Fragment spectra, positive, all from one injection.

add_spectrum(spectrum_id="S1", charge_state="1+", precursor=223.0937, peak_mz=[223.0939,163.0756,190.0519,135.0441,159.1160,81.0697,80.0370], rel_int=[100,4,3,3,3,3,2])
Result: Tentative composition C10H16NaO4+. RT 653 s.
Peak assignments: 223.0939 precursor; 163.0756 C10H11O2+ loss of H5NaO2; 135.0441 C8H7O2+ loss of C2H9NaO2; 81.0697 C6H9+
Structure candidates for C10H16O4 [M+Na]+, most likely first: dimethyl (1R,2R)-cyclohexane-1,2-dicarboxylate, COC(=O)C1CCCCC1C(=O)OC, p=0.17; [(1R,2R)-2-acetyloxycyclohexyl] acetate, CC(=O)OC1CCCCC1OC(C)=O, p=0.07; none of these, p=0.76

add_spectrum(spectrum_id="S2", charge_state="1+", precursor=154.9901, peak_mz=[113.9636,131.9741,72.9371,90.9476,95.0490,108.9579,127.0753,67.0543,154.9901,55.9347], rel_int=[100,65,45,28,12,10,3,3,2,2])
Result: Reads as inorganic or metal-containing ion. RT 651 s.

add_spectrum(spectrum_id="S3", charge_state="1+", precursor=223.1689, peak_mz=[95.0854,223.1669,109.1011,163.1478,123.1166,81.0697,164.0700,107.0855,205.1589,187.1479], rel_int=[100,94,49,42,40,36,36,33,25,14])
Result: Precursor loses H2O to 205.1589, 2 H2O to 187.1479, C2H4O2 to 163.1478. Ranked ion formulas (unconfirmed): C14H23O2+, score 0.96. Assuming C14H23O2+: main product ions: 205.1589 C14H21O+, 187.1479 C14H19+, 163.1478 C12H19+, 123.1166 C9H15+, 109.1011 C8H13+, 107.0855 C8H11+, 95.0854 C7H11+, 81.0697 C6H9+. RT 615 s.

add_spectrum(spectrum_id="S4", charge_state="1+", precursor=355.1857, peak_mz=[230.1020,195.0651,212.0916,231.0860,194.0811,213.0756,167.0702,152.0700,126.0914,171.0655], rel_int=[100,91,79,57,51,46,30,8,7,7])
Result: Tentative composition C17H27N2O6+. RT 626 s.
Peak assignments: 231.0860 C10H15O6+; 230.1020 C10H16NO5+; 213.0756 C10H13O5+; 212.0916 C10H14NO4+; 195.0651 C10H11O4+; 194.0811 C10H12NO3+; 171.0655 C8H11O4+; 167.0702 C9H11O3+; 152.0700 C8H10NO2+; 126.0914 C7H12NO+

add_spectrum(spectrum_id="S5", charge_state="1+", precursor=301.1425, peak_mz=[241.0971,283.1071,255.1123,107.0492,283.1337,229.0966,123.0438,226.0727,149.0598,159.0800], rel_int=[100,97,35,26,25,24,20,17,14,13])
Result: Tentative composition C18H21O4+. May be an in-source fragment. Some main peaks are unassigned, so the spectrum may be mixed. RT 622 s.

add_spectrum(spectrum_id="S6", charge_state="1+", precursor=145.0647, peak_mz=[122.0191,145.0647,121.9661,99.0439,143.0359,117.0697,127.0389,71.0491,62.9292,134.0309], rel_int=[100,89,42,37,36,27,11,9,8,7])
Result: Tentative composition C10H9O+. Some main peaks are unassigned, so the spectrum may be mixed. RT 609 s.

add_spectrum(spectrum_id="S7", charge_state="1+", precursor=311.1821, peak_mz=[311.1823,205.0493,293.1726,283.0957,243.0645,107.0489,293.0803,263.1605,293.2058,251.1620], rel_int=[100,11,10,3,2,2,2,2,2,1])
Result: Precursor loses H2O to 293.1726, C2H4O2 to 251.1620. By mass alone: 107.0489 C7H7O+. RT 615 s.

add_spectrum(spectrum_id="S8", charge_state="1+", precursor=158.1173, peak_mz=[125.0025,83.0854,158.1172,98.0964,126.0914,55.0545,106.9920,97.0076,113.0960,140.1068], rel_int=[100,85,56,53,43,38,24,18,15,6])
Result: Ion formula C8H16NO2+; adduct and structure open. RT 637 s.
Peak assignments: 158.1172 precursor; 140.1068 C8H14NO+ loss of H2O; 126.0914 C7H12NO+ loss of CH4O; 113.0960 C7H13O+ loss of CH3NO; 98.0964 C6H12N+ loss of C2H4O2; 83.0854 C6H11+ loss of C2H5NO2; 55.0545 C4H7+

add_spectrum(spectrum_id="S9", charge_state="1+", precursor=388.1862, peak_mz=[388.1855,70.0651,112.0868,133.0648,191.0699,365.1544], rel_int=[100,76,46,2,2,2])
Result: Ranked ion formulas (unconfirmed): C20H26N3O5+, score 0.90. Top candidate: [M+H]+ of C20H25N3O5. Assuming C20H26N3O5+: peaks explained: 112.0868 C5H10N3+, 70.0651 C4H8N+. RT 626 s.

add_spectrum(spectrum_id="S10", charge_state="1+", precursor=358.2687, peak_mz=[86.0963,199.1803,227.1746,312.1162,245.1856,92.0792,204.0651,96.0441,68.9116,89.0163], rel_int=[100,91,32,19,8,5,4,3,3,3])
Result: Ion C18H36N3O4+, likely [M+H]+ of C18H35N3O4; structure open. RT 609 s.
Peak assignments: 245.1856 C12H25N2O3+; 227.1746 C12H23N2O2+; 199.1803 C11H23N2O+; 86.0963 C5H12N+
Structure candidates for C18H35N3O4 [M+H]+, most likely first: Leu-leu-leu, CC(C)CC(N)C(=O)NC(CC(C)C)C(=O)NC(CC(C)C)C(=O)O, p=0.15; Ile-Ile-Ile, CCC(C)C(N)C(=O)NC(C(=O)NC(C(=O)O)C(C)CC)C(C)CC, p=0.04; none of these, p=0.81

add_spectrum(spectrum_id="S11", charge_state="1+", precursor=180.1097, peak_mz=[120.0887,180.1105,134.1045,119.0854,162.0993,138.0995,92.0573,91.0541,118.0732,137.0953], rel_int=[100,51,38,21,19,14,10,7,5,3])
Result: Ion formula C11H15O2+; adduct and structure open. The selected precursor is its M+1 isotope peak. RT 600 s.

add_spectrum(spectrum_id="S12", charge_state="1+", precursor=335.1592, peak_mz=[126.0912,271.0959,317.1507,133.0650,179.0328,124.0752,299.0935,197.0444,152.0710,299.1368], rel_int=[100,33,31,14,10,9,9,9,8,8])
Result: Ion C17H23N2O5+, likely [M+H]+ of C17H22N2O5; structure open. RT 625 s.
Peak assignments: 271.0959 C16H15O4+ loss of CH8N2O; 197.0444 C9H9O5+; 179.0328 C9H7O4+; 152.0710 C8H10NO2+; 133.0650 C9H9O+; 126.0912 C7H12NO+; 124.0752 C7H10NO+

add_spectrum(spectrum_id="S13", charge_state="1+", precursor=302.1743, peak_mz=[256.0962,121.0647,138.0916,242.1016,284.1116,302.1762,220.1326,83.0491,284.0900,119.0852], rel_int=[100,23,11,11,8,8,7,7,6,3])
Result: Tentative composition C18H24NO3+. Some main peaks are unassigned, so the spectrum may be mixed. RT 616 s.

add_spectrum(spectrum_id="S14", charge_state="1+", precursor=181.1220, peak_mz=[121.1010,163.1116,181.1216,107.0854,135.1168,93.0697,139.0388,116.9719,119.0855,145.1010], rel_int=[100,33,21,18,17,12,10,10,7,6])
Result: Ion C11H17O2+, likely [M+H]+ of C11H16O2; structure open. RT 655 s.
Peak assignments: 181.1216 precursor; 163.1116 C11H15O+ loss of H2O; 145.1010 C11H13+ loss of 2 H2O; 135.1168 C10H15+ loss of CH2O2; 121.1010 C9H13+ loss of C2H4O2; 119.0855 C9H11+ loss of C2H6O2; 107.0854 C8H11+ loss of C3H6O2; 93.0697 C7H9+ loss of C4H8O2

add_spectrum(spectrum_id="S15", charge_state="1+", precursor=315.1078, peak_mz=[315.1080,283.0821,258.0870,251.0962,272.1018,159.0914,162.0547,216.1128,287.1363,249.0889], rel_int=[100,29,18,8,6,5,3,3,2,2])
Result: Ion C15H15N4O4+, likely [M+H]+ of C15H14N4O4; structure open. RT 649 s.
Peak assignments: 315.1080 precursor; 283.0821 C14H11N4O3+ loss of CH4O; 272.1018 C14H14N3O3+ loss of HNCO; 258.0870 C13H12N3O3+ loss of C2H3NO; 216.1128 C12H14N3O+ loss of C3HNO3; 162.0547 C9H8NO2+; 159.0914 C10H11N2+

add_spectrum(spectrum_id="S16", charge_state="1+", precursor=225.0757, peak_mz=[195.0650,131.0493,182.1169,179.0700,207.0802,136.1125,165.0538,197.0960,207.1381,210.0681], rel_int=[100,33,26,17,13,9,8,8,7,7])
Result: Ion C11H13O5+, likely [M+H]+ of C11H12O5; structure open. RT 650 s.
Peak assignments: 195.0650 C10H11O4+ loss of CH2O; 179.0700 C10H11O3+ loss of CH2O2; 165.0538 C9H9O3+ loss of C2H4O2; 131.0493 C9H7O+ loss of C2H6O4

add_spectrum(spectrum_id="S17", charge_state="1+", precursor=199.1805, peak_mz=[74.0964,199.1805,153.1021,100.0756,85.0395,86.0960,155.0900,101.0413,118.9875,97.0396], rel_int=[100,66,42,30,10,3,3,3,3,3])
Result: Tentative composition C11H23N2O+. RT 612 s.
Peak assignments: 199.1805 precursor; 100.0756 C5H10NO+ loss of C6H13N; 85.0395 C3H5N2O+; 74.0964 C4H12N+
Structure candidates for C11H22N2O [M+H]+, most likely first: 3-cyclohexyl-1,1-diethylurea, CCN(CC)C(=O)NC1CCCCC1, p=0.43; none of these, p=0.57

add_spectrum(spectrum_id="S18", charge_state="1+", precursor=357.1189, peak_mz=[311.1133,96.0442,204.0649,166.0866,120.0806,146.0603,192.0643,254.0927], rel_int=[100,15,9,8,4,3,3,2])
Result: Tentative composition C17H17N4O5+. RT 609 s.
Peak assignments: 311.1133 C16H15N4O3+ loss of CH2O2; 204.0649 C11H10NO3+; 166.0866 C9H12NO2+; 120.0806 C8H10N+; 96.0442 C5H6NO+

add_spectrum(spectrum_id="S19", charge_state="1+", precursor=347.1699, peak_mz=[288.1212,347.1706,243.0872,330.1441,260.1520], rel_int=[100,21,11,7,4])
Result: Tentative composition C16H27O8+. This scan alone may not settle the call. RT 650 s.

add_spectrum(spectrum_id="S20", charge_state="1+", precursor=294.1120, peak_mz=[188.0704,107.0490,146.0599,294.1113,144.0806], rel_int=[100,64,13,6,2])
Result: Tentative composition C18H16NO3+. RT 619 s.
Peak assignments: 294.1113 precursor; 188.0704 C11H10NO2+; 146.0599 C9H8NO+; 107.0490 C7H7O+

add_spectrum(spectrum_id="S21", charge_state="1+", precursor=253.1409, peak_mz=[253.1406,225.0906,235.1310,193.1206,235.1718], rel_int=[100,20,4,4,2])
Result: Ion C12H22NaO4+, likely [M+Na]+ of C12H22O4; structure open. RT 651 s.

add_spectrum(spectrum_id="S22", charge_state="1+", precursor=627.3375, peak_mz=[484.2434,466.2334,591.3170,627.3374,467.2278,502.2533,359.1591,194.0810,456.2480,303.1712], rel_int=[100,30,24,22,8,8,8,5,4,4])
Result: Ion C33H47N4O8+, likely [M+H]+ of C33H46N4O8; structure open. Class: Tetrapyrroles and derivatives. RT 633 s.
Peak assignments: 627.3374 precursor; 591.3170 C33H43N4O6+ loss of 2 H2O; 502.2533 C26H36N3O7+; 484.2434 C26H34N3O6+; 467.2278 C25H31N4O5+; 466.2334 C26H32N3O5+; 359.1591 C19H23N2O5+; 194.0810 C10H12NO3+

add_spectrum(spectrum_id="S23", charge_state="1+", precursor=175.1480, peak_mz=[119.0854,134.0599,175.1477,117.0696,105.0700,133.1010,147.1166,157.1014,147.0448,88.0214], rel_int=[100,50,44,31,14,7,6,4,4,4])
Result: Tentative composition C13H19+. RT 620 s.
Peak assignments: 175.1477 precursor; 147.1166 C11H15+ loss of C2H4; 133.1010 C10H13+ loss of C3H6; 119.0854 C9H11+ loss of C4H8; 117.0696 C9H9+ loss of C4H10; 105.0700 C8H9+ loss of C5H10

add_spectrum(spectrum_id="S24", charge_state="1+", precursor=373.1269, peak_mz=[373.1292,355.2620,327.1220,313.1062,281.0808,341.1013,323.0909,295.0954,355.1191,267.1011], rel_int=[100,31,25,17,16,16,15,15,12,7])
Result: Ion C20H21O7+, likely [M+H]+ of C20H20O7; structure open. RT 636 s.
Peak assignments: 373.1292 precursor; 341.1013 C19H17O6+ loss of CH4O; 327.1220 C19H19O5+ loss of CH2O2; 323.0909 C19H15O5+ loss of CH6O2; 313.1062 C18H17O5+ loss of C2H4O2; 295.0954 C18H15O4+ loss of C2H6O3; 281.0808 C17H13O4+ loss of C3H8O3; 267.1011 C17H15O3+
Structure candidates for C20H20O7 [M+H]+, most likely first: C=C1C(=O)C23CC1(O)CCC2C12C=CC(=O)C(C)(C(=O)O1)C2C3C(=O)OC, p=0.40; none of these, p=0.60

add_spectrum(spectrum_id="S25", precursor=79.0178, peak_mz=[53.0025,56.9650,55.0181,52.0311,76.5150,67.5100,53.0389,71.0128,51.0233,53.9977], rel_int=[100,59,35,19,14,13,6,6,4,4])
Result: Ion formula C5H3O+; adduct and structure open. May be an in-source fragment. RT 631 s.

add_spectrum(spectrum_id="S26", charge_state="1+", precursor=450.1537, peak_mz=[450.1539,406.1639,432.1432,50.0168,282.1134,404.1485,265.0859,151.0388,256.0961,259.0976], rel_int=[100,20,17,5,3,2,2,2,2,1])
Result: Ion C25H24NO7+, likely [M+H]+ of C25H23NO7; structure open. RT 598 s.
Peak assignments: 450.1539 precursor; 432.1432 C25H22NO6+ loss of H2O; 406.1639 C24H24NO5+ loss of CO2; 404.1485 C24H22NO5+ loss of CH2O2; 265.0859 C17H13O3+; 256.0961 C15H14NO3+; 151.0388 C8H7O3+

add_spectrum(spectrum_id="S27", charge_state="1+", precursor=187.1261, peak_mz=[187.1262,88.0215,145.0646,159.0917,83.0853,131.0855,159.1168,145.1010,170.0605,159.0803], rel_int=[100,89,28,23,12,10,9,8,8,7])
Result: Tentatively 3-cyclohexyl-1,1-dimethylthiourea, CN(C)C(=S)NC1CCCCC1 (C9H18N2S, [M+H]+). This scan alone may not settle the call. RT 625 s.
Peak assignments: 187.1262 precursor; 88.0215 C3H6NS+ loss of C6H13N; 83.0853 C6H11+
Structure candidates for C9H18N2S [M+H]+, most likely first: 3-cyclohexyl-1,1-dimethylthiourea, CN(C)C(=S)NC1CCCCC1, p=0.50; none of these, p=0.50

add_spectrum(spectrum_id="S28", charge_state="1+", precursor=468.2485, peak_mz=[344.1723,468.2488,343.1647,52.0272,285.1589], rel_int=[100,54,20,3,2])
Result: Ranked ion formulas (unconfirmed): C26H34N3O5+, score 0.66. Top candidate: [M+H]+ of C26H33N3O5. RT 649 s.

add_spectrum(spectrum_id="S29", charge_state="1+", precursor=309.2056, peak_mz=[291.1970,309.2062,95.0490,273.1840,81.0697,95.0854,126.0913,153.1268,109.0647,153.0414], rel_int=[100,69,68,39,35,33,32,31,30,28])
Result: Ion formula C18H29O4+; adduct and structure open. RT 659 s.
Peak assignments: 309.2062 precursor; 273.1840 C18H25O2+ loss of 2 H2O; 153.1268 C10H17O+; 109.0647 C7H9O+; 95.0854 C7H11+; 95.0490 C6H7O+; 81.0697 C6H9+
Structure candidates for C18H28O4 [M+H]+, most likely first: 9-L1-PhytoP (LMFA02030005), CCC1=C(C=CC(O)CCCCCCCC(=O)O)CCC1=O, p=0.15; 9-J1-PhytoP, CCC1C(=O)C=CC1C=CC(O)CCCCCCCC(=O)O, p=0.09; 9-B1-PhytoP, CCC1=C(C=CC(O)CCCCCCCC(=O)O)C(=O)CC1, p=0.07; none of these, p=0.69

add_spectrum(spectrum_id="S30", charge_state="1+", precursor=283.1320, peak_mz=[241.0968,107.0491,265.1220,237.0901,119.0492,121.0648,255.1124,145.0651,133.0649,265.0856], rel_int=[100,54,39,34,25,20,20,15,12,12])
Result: Ion C18H19O3+, likely [M+H]+ of C18H18O3; structure open. This scan alone may not settle the call. RT 637 s.
Peak assignments: 265.1220 C18H17O2+ loss of H2O; 237.0901 C16H13O2+ loss of C2H6O; 145.0651 C10H9O+; 133.0649 C9H9O+; 121.0648 C8H9O+; 119.0492 C8H7O+; 107.0491 C7H7O+
Structure candidates for C18H18O3 [M+H]+, most likely first: Cc1ccc2c3c1OC1C(=O)C=CC4(O)C(CCCC314)C2, p=0.13; 7-(2H-chromen-3-yl)-3-methylocta-2,4,6-trienoic acid, CC(C=CC=C(C)C1=Cc2ccccc2OC1)=CC(=O)O, p=0.07; C=CC1=C(C)C(=O)C=C2c3ccc(O)c(C)c3CCC21O, p=0.03; none of these, p=0.77

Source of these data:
Organism or sample type: Homo sapiens
Material: stool
Treatment: omnivore diet
Extract: lyophilized
Method: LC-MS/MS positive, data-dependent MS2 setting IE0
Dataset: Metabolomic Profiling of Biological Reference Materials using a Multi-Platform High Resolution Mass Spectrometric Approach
Keywords: Metabolomics, Biofluid
Accession: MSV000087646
